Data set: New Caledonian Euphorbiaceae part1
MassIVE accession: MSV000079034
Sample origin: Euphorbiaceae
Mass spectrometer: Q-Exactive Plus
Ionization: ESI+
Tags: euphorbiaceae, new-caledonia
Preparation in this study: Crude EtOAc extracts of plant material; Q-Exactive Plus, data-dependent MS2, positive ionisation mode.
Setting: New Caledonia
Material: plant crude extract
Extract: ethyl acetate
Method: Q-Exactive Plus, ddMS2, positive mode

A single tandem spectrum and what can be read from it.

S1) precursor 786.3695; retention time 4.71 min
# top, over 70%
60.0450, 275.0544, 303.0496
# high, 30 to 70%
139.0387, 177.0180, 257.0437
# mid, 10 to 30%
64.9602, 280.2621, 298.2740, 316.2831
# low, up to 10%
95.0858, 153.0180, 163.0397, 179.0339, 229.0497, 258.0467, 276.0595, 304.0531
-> Small ions: 139.0387 C7H7O3+, 60.0450 C2H6NO+. No formula scored well. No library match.
